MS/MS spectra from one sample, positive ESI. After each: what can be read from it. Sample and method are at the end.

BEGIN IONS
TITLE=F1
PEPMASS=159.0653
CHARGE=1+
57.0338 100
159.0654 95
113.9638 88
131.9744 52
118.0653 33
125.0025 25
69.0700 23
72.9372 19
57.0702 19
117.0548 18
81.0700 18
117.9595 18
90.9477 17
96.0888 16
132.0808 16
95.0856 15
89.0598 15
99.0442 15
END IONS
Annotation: Ion formula C7H11O4+; adduct and structure open. Eluted at 7 s.

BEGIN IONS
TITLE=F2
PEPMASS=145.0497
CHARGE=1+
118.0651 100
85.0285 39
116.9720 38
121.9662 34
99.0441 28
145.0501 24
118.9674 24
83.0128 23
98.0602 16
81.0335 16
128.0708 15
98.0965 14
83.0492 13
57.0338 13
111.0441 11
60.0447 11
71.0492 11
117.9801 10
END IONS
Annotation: Ion formula C6H9O4+; adduct and structure open. Some main peaks are unassigned, so the spectrum may be mixed. Eluted at 7 s.

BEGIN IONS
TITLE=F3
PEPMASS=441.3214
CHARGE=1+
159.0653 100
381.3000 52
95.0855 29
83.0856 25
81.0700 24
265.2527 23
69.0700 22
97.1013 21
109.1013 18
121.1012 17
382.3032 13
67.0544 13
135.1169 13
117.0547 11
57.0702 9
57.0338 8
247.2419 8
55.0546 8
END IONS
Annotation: Ion C25H45O6+, likely [M+H]+ of C25H44O6; structure open. Class: Glycerolipids. Eluted at 5 s.
Annotated peaks: 55.0546: C4H7+; 57.0338: C3H5O+; 57.0702: C4H9+; 67.0544: C5H7+; 69.0700: C5H9+; 81.0700: C6H9+; 83.0856: C6H11+; 95.0855: C7H11+; 97.1013: C7H13+; 109.1013: C8H13+; 117.0547: C5H9O3+; 121.1012: C9H13+; 135.1169: C10H15+; 159.0653: C7H11O4+; 247.2419: C18H31+; 265.2527: C18H33O+; 381.3000: C23H41O4+

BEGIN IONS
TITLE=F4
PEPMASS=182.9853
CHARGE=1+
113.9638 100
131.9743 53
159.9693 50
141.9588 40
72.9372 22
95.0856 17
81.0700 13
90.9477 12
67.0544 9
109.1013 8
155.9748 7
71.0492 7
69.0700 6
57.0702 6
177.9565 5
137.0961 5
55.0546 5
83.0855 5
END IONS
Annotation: Reads as inorganic or metal-containing ion. Eluted at 8 s.

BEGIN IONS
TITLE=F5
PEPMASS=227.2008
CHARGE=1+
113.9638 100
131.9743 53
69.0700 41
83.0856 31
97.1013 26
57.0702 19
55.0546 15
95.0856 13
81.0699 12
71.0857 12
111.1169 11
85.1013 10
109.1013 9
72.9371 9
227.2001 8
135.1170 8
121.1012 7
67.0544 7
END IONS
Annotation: Ion C14H27O2+, likely [M+H]+ of C14H26O2; structure open. Eluted at 6 s.
Annotated peaks: 55.0546: C4H7+; 57.0702: C4H9+; 67.0544: C5H7+; 69.0700: C5H9+; 71.0857: C5H11+; 81.0699: C6H9+; 83.0856: C6H11+; 85.1013: C6H13+; 95.0856: C7H11+; 97.1013: C7H13+; 109.1013: C8H13+; 111.1169: C8H15+; 121.1012: C9H13+; 227.2001: C14H27O2+ precursor

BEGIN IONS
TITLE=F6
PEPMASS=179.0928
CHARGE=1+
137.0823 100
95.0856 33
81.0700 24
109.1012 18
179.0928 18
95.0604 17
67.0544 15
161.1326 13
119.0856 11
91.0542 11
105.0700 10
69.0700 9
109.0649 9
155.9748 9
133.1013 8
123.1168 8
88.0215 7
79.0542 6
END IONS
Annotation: Tentative composition C8H11N4O+. Eluted at 12 s.
Annotated peaks: 67.0544: C5H7+; 69.0700: C5H9+; 79.0542: C6H7+; 81.0700: C6H9+; 95.0604: C5H7N2+; 137.0823: C6H9N4+; 179.0928: C8H11N4O+ precursor

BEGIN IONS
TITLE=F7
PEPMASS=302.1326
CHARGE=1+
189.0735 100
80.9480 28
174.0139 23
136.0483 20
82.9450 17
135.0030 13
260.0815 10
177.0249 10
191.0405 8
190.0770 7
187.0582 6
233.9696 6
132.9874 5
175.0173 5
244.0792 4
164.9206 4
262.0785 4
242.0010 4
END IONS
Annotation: Candidate ion formulas, none certain: C16H20N3OS+ (score 0.28, explains 46%). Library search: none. Eluted at 20 s.

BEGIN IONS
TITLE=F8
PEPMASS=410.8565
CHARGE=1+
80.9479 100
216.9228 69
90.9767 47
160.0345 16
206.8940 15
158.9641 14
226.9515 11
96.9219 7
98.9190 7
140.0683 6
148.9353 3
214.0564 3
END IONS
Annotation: Reads as inorganic or metal-containing ion. Eluted at 18 s.

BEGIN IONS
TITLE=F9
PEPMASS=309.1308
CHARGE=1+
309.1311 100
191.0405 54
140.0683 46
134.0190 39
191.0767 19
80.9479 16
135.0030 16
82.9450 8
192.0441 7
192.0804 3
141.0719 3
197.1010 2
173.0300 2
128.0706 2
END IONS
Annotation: Tentative composition C14H22NaO6+. Another ion of the same compound would help confirm this. Some main peaks are unassigned, so the spectrum may be mixed. Eluted at 17 s.

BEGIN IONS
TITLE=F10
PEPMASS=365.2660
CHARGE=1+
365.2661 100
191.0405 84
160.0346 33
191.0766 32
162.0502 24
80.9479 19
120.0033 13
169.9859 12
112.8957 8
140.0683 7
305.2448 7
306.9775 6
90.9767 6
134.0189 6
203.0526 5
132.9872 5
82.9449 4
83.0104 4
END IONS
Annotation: Tentative composition C20H38NaO4+. Another ion of the same compound would help confirm this. Some main peaks are unassigned, so the spectrum may be mixed. Eluted at 19 s.

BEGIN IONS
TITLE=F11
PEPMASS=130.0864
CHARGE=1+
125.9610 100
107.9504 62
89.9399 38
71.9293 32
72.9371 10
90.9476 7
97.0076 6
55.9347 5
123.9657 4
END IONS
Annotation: Ion formula C6H12NO2+; adduct and structure open. This scan alone may not settle the call. Some main peaks are unassigned, so the spectrum may be mixed. Eluted at 14 s.

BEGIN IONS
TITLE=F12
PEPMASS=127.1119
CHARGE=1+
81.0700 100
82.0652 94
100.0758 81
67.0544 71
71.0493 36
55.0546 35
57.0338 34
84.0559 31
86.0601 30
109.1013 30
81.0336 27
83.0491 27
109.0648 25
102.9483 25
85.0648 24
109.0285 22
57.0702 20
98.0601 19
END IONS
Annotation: Precursor loses H2O to 109.1013, C3H6 to 85.0648, C2H6O to 81.0700, C4H8 to 71.0493. Fragments with one fitting formula: 109.1013 C8H13+, 85.0648 C5H9O+, 84.0559 C3H6N3+, 83.0491 C5H7O+, 82.0652 C5H8N+, 81.0700 C6H9+, 71.0493 C4H7O+, 67.0544 C5H7+, 57.0702 C4H9+, 57.0338 C3H5O+, 55.0546 C4H7+. No formula scored well. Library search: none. Eluted at 5 s.

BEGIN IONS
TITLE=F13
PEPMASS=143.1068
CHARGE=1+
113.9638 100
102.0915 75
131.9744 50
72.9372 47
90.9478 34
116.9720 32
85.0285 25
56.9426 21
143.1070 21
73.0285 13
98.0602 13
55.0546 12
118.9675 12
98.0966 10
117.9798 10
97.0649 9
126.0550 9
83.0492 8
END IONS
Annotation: Ion C8H15O2+, likely [M+H]+ of C8H14O2; structure open. Some main peaks are unassigned, so the spectrum may be mixed. Eluted at 5 s.

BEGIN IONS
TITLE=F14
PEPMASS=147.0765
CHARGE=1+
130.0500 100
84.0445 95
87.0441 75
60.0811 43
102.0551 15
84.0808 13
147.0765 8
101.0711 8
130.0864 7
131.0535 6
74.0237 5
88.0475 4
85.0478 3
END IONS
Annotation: Likely Glutamine, NC(=O)CCC(N)C(=O)O (C5H10N2O3, [M+H]+). Class: Carboxylic acids and derivatives. Eluted at 21 s.
Annotated peaks: 60.0811: C3H10N+; 74.0237: C2H4NO2+; 84.0445: C4H6NO+; 87.0441: C4H7O2+; 101.0711: C4H9N2O+; 102.0551: C4H8NO2+; 130.0500: C5H8NO3+; 147.0765: C5H11N2O3+ precursor
Possible structures for C5H10N2O3 [M+H]+ (probability): Glutamine, NC(=O)CCC(N)C(=O)O: 0.86; not listed: 0.14

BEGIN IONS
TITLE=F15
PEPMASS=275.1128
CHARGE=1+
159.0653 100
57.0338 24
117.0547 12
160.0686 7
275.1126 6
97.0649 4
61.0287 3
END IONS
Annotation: Tentative composition C12H19O7+. This spectrum alone may not be enough to confirm it. Eluted at 5 s.
Annotated peaks: 57.0338: C3H5O+; 117.0547: C5H9O3+; 159.0653: C7H11O4+; 275.1126: C12H19O7+ precursor

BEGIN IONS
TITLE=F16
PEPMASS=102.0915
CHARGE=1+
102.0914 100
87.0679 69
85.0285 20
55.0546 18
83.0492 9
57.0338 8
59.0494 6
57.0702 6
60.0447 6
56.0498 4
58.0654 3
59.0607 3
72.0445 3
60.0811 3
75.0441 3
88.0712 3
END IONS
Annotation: Tentative composition C5H12NO+. Eluted at 4 s.
Annotated peaks: 55.0546: C4H7+; 56.0498: C3H6N+; 57.0338: C3H5O+; 57.0702: C4H9+; 58.0654: C3H8N+; 59.0494: C3H7O+; 60.0447: C2H6NO+; 72.0445: C3H6NO+; 102.0914: C5H12NO+ precursor

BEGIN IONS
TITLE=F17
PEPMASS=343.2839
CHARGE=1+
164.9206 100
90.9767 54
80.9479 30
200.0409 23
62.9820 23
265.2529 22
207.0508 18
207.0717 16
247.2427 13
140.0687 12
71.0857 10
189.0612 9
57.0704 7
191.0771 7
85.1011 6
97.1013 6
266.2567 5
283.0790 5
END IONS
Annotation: Ion formula C20H39O4+; adduct and structure open. This scan alone may not settle the call. Some main peaks are unassigned, so the spectrum may be mixed. Eluted at 14 s.

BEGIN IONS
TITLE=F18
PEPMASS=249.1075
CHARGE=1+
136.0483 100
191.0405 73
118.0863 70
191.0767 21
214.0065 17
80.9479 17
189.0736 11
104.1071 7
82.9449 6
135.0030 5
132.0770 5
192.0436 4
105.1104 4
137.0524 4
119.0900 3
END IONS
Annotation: Tentative composition C8H14N6NaO2+. Eluted at 20 s.
Annotated peaks: 104.1071: C5H14NO+; 118.0863: C5H12NO2+; 132.0770: C4H10N3O2+; 136.0483: C4H7N3NaO+; 191.0405: C5H6N5NaO2+•

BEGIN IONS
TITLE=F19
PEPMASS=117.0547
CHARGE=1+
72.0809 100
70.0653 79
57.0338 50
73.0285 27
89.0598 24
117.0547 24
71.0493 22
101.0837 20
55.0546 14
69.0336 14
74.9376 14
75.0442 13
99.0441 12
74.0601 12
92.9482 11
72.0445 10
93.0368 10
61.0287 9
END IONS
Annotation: Precursor loses CO to 89.0598, C2H2O to 75.0442, CH2O2 to 71.0493, C2H4O2 to 57.0338. Fragments with one fitting formula: 99.0441 C5H7O2+, 89.0598 C4H9O2+, 75.0442 C3H7O2+, 73.0285 C3H5O2+, 72.0445 C3H6NO+, 71.0493 C4H7O+, 69.0336 C4H5O+, 61.0287 C2H5O2+, 57.0338 C3H5O+, 55.0546 C4H7+. No formula scored well. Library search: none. Eluted at 6 s.

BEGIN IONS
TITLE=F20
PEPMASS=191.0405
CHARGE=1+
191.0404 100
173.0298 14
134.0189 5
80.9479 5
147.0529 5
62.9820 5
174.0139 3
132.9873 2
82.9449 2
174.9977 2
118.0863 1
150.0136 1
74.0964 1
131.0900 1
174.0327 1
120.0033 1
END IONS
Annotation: Precursor loses NH3 to 174.0139, H2O to 173.0298. No formula scored well. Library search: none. Eluted at 18 s.

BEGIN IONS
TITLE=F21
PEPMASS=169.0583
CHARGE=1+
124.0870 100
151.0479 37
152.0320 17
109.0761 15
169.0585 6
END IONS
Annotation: Ion formula C5H10N2NaO3+; adduct and structure open. Some main peaks are unassigned, so the spectrum may be mixed. Eluted at 17 s.

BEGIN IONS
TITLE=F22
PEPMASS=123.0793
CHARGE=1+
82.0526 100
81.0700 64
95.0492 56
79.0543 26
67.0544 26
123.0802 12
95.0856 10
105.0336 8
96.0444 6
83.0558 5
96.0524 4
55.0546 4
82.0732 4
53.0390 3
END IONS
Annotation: Ion formula C8H11O+; adduct and structure open. Eluted at 9 s.
Annotated peaks: 67.0544: C5H7+; 79.0543: C6H7+; 81.0700: C6H9+; 95.0492: C6H7O+; 95.0856: C7H11+; 123.0802: C8H11O+ precursor

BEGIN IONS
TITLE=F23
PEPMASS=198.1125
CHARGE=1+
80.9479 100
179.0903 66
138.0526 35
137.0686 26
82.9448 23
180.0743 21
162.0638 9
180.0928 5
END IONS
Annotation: Tentative composition C10H16NO3+. This scan alone may not settle the call. Some main peaks are unassigned, so the spectrum may be mixed. Eluted at 15 s.

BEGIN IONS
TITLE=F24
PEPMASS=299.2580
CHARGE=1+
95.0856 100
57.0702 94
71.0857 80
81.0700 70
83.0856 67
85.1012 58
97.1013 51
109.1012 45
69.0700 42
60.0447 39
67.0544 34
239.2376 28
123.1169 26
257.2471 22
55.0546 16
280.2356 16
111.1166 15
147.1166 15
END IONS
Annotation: Ion C18H35O3+, likely [M+H]+ of C18H34O3; structure open. Class: Fatty Acyls. Eluted at 7 s.
Annotated peaks: 55.0546: C4H7+; 57.0702: C4H9+; 67.0544: C5H7+; 69.0700: C5H9+; 71.0857: C5H11+; 81.0700: C6H9+; 83.0856: C6H11+; 85.1012: C6H13+; 95.0856: C7H11+; 97.1013: C7H13+; 109.1012: C8H13+; 111.1166: C8H15+; 123.1169: C9H15+; 147.1166: C11H15+; 239.2376: C16H31O+; 257.2471: C16H33O2+
Possible structures for C18H34O3 [M+H]+ (probability): 9-Oxooctadecanoic acid, CCCCCCCCCC(=O)CCCCCCCC(=O)O: 0.46; 10-Oxooctadecanoic acid, CCCCCCCCC(=O)CCCCCCCCC(=O)O: 0.05; FA 18:1+1O, CCCCCCCCC1OC1CCCCCCCC(=O)O: 0.04; not listed: 0.45

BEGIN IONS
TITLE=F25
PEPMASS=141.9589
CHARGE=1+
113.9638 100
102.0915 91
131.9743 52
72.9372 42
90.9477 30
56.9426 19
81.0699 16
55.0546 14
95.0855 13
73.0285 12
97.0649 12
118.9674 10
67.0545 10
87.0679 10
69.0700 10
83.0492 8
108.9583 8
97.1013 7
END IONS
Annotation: Probably not a sample metabolite as such: iron adduct ion, FeC3H4NO2+. This scan alone may not settle the call. Eluted at 10 s.

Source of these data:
Source: Baboon
MS platform: Q Exactive
Study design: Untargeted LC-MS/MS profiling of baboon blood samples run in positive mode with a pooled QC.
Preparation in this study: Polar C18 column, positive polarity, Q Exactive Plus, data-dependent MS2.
Material: blood
Method: Polar C18, positive polarity, Q Exactive Plus, ddMS2
Project: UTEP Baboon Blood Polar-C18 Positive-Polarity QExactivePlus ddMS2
